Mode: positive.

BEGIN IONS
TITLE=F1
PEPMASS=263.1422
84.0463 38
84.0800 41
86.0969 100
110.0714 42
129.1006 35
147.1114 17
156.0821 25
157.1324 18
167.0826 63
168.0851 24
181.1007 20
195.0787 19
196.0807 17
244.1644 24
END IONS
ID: Composition C11H23N2O3S+; not identified further. This scan alone may not settle the call. Retention time: 2.2 min.

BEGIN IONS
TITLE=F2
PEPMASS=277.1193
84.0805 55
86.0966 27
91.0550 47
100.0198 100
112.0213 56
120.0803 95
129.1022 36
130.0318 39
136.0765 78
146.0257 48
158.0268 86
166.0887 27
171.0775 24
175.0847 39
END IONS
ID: Ion formula probably C14H17N2O4+. This scan alone may not settle the call. Some main peaks are unassigned, so the spectrum may be mixed. Retention time: 2.2 min.

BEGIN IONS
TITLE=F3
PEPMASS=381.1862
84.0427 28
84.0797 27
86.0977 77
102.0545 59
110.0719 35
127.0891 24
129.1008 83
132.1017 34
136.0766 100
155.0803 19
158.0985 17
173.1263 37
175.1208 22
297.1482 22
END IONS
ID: Ion formula probably C15H29N2O9+. This spectrum alone may not be enough to confirm it. Retention time: 2.2 min.

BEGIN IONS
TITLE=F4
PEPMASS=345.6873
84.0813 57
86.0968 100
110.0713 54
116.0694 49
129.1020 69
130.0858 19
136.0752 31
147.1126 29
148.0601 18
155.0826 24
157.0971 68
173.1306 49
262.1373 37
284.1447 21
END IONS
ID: Low-mass fragments fit 86.0968 C5H12N+, 84.0813 C5H10N+. Retention time: 2.2 min.

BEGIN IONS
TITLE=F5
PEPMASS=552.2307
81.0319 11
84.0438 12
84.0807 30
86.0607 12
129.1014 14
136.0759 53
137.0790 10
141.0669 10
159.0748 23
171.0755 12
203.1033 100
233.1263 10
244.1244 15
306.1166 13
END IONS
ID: C24H34N5O10+; most likely C24H33N5O10 as [M+H]+. No structure assigned. Class: Polypeptides. This scan alone may not settle the call. Retention time: 2.2 min.
Chance of each structure for C24H33N5O10 [M+H]+: CC(NC(=O)C(N)CC(=O)O)C(=O)NC(Cc1ccc(O)cc1)C(=O)N1CCCC1C(=O)NC(CO)C(=O)O, p=49%; not listed, p=51%
Peaks: 81.0319 C3H3N3+•; 84.0438 C4H6NO+; 84.0807 C5H10N+; 86.0607 C4H8NO+; 129.1014 C6H13N2O+; 136.0759 C8H10NO+; 171.0755 C7H11N2O3+; 203.1033 C8H15N2O4+; 244.1244 C5H18N5O6+

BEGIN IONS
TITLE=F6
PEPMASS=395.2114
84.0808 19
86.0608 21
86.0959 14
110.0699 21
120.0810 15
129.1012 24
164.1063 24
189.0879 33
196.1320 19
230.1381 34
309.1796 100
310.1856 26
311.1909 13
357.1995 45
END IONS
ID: Low-mass fragments fit 120.0810 C8H10N+, 86.0959 C5H12N+, 86.0608 C4H8NO+, 84.0808 C5H10N+. Retention time: 2.2 min.

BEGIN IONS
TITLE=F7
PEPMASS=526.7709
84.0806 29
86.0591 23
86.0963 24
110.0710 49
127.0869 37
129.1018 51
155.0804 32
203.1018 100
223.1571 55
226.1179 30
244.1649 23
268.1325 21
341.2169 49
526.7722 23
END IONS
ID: Low-mass fragments fit 127.0869 C6H11N2O+, 110.0710 C5H8N3+, 86.0963 C5H12N+, 86.0591 C4H8NO+, 84.0806 C5H10N+. Retention time: 2.2 min.

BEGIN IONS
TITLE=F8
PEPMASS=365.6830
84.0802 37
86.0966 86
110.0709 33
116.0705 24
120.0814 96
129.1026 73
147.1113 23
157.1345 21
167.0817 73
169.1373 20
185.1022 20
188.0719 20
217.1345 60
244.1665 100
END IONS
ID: Low-mass fragments fit 157.1345 C8H17N2O+, 129.1026 C6H13N2O+, 120.0814 C8H10N+, 116.0705 C5H10NO2+, 110.0709 C5H8N3+, 86.0966 C5H12N+, 84.0802 C5H10N+. Retention time: 2.4 min.

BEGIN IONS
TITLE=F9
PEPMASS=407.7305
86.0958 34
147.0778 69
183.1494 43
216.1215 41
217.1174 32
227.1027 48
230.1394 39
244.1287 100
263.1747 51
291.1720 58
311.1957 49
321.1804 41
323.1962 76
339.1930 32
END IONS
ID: Low-mass fragments fit 86.0958 C5H12N+. Retention time: 2.5 min.

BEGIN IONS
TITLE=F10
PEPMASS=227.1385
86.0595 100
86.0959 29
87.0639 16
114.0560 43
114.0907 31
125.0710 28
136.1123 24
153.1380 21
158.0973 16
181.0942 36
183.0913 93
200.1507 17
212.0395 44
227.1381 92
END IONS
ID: Likely cyclo(L-Leu-L-4-Hyp), CC(C)CC1NC(=O)C2CC(O)CN2C1=O or a close isomer (C11H18N2O3, [M+H]+). Class: Carboxylic acids and derivatives. Retention time: 2.5 min.
Chance of each structure for C11H18N2O3 [M+H]+: cyclo(L-Leu-L-4-Hyp), CC(C)CC1NC(=O)C2CC(O)CN2C1=O, p=24%; CC(C)CC1NC(=O)C2C(O)CCN2C1=O, p=13%; CCC(C)C1NC(=O)C2CC(O)CN2C1=O, p=5%; not listed, p=58%
Peaks: 86.0595 C4H8NO+; 86.0959 C5H12N+; 114.0907 C6H12NO+; 125.0710 C6H9N2O+; 136.1123 C9H14N+; 153.1380 C9H17N2+

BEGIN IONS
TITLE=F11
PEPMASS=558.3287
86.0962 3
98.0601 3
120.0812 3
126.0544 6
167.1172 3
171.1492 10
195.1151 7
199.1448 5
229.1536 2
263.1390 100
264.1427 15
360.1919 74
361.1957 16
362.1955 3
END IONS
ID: Likely CC(C)C(N)C(=O)NC(C(=O)N1CCCC1C(=O)N1CCCC1C(=O)NC(Cc1ccccc1)C(=O)O)C(C)C or a close isomer (C29H43N5O6, [M+H]+). Class: Polypeptides. Retention time: 2.7 min.
Chance of each structure for C29H43N5O6 [M+H]+: CC(C)C(N)C(=O)NC(C(=O)N1CCCC1C(=O)N1CCCC1C(=O)NC(Cc1ccccc1)C(=O)O)C(C)C, p=78%; not listed, p=22%
Peaks: 126.0544 C6H8NO2+; 171.1492 C9H19N2O+; 199.1448 C10H19N2O2+; 263.1390 C14H19N2O3+; 360.1919 C19H26N3O4+

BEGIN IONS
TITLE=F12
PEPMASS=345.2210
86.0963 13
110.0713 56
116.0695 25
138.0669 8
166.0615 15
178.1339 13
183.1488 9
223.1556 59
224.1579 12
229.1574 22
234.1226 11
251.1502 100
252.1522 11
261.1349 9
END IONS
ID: Likely magnesium adduct ion: MgC13H34N2O5Na+. Retention time: 2.7 min.

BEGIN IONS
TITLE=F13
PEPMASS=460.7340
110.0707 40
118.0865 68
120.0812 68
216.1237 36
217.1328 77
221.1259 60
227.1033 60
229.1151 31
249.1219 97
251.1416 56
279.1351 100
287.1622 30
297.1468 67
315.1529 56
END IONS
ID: Low-mass fragments fit 120.0812 C8H10N+, 118.0865 C5H12NO2+, 110.0707 C5H8N3+. Retention time: 2.7 min.

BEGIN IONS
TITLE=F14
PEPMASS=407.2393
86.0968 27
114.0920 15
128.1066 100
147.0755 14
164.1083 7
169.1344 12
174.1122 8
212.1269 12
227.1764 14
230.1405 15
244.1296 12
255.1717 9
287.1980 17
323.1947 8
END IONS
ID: Losses from the precursor: C6H12O6 to 227.1764. Low-mass fragments fit 169.1344 C9H17N2O+, 147.0755 C5H11N2O3+, 114.0920 C6H12NO+, 86.0968 C5H12N+. Retention time: 2.8 min.

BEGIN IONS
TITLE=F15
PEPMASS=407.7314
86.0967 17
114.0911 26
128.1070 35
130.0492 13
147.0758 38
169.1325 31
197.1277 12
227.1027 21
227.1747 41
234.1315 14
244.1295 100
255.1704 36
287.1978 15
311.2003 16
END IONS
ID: Low-mass fragments fit 147.0758 C5H11N2O3+, 130.0492 C5H8NO3+, 86.0967 C5H12N+. Retention time: 2.8 min.

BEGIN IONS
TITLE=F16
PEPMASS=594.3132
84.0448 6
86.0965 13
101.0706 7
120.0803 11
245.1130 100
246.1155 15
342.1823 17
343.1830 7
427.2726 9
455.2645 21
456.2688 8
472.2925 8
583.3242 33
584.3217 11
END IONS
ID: Low-mass fragments fit 120.0803 C8H10N+, 101.0706 C4H9N2O+, 86.0965 C5H12N+, 84.0448 C4H6NO+. Retention time: 2.8 min.

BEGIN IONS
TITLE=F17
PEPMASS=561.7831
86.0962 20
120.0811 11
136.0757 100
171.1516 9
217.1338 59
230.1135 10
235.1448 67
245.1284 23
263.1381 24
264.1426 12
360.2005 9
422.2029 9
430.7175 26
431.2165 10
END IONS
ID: Low-mass fragments fit 120.0811 C8H10N+, 86.0962 C5H12N+. Retention time: 2.9 min.

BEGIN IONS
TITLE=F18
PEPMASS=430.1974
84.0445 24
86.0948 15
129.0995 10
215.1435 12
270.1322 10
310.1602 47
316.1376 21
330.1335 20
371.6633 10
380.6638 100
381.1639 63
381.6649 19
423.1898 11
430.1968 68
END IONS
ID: Low-mass fragments fit 84.0445 C4H6NO+. Retention time: 2.9 min.

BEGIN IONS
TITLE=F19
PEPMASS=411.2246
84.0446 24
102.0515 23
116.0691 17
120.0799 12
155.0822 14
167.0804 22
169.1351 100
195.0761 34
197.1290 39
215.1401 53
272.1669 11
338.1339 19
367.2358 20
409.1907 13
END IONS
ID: Ion formula probably C19H31N4O6+. This scan alone may not settle the call. Retention time: 2.9 min.
Peaks: 84.0446 C4H6NO+; 120.0799 C8H10N+; 155.0822 C7H11N2O2+; 195.0761 C9H11N2O3+; 197.1290 C10H17N2O2+; 215.1401 C10H19N2O3+; 338.1339 C15H20N3O6+; 367.2358 C18H31N4O4+

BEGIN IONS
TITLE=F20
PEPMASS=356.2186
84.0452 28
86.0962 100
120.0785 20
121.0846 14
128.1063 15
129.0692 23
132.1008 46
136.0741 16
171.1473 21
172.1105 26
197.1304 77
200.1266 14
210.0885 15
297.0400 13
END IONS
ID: Ion formula probably C17H30N3O5+. This scan alone may not settle the call. Retention time: 2.9 min.

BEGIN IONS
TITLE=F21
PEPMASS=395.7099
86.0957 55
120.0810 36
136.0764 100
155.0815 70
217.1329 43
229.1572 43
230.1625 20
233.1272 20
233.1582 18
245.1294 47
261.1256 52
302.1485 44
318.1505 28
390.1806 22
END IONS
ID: Low-mass fragments fit 136.0764 C8H10NO+, 120.0810 C8H10N+, 86.0957 C5H12N+. Retention time: 3.0 min.

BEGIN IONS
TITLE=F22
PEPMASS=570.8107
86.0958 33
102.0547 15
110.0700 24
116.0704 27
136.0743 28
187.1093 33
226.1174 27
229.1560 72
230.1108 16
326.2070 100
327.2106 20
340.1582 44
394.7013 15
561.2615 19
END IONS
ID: Low-mass fragments fit 116.0704 C5H10NO2+, 102.0547 C4H8NO2+, 86.0958 C5H12N+. Retention time: 3.0 min.

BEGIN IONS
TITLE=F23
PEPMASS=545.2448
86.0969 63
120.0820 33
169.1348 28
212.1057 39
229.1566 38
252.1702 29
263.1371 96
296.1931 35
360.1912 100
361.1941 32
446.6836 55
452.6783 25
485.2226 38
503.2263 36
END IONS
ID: Losses from the precursor: C2H4O2 to 485.2226. Low-mass fragments fit 86.0969 C5H12N+. Retention time: 3.0 min.

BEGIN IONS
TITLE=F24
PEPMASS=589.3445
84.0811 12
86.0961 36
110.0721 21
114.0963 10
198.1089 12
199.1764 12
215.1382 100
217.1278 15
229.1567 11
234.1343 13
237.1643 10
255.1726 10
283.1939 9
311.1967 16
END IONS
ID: Low-mass fragments fit 86.0961 C5H12N+, 84.0811 C5H10N+. Retention time: 3.0 min.

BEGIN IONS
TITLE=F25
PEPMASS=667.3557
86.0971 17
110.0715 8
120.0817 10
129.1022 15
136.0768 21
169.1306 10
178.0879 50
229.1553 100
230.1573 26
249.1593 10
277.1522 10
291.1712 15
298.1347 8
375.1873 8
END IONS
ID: Low-mass fragments fit 86.0971 C5H12N+. Retention time: 3.0 min.

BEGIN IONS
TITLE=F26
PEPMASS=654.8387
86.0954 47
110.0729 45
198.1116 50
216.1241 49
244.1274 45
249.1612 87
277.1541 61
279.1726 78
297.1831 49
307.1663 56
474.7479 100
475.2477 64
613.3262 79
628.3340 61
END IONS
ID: Not annotated. Retention time: 3.0 min.

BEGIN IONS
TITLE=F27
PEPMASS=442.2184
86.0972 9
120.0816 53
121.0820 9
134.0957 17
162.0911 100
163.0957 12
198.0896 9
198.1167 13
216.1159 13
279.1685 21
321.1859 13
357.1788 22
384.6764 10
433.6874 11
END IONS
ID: Low-mass fragments fit 134.0957 C9H12N+, 120.0816 C8H10N+, 86.0972 C5H12N+. Retention time: 3.0 min.

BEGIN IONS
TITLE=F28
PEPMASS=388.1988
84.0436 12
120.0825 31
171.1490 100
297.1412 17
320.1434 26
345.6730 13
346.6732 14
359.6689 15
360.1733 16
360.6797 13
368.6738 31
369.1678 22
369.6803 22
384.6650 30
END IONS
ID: Low-mass fragments fit 84.0436 C4H6NO+. Retention time: 3.1 min.

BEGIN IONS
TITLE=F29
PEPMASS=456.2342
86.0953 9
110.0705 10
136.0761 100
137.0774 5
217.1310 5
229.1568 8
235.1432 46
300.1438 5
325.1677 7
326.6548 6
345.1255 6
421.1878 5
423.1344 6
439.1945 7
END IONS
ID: Low-mass fragments fit 136.0761 C8H10NO+, 110.0705 C5H8N3+. Formula candidates: C21H34N3O8+ (68% of fragment height). Retention time: 3.1 min.

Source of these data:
Instrument: maXis
Preparation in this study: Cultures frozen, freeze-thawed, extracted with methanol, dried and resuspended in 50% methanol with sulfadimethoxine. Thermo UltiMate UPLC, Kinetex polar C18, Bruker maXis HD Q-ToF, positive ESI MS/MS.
Time: 72 h anaerobic incubation
Run type: medium control
Method: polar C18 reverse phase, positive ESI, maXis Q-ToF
Extract: methanol
Data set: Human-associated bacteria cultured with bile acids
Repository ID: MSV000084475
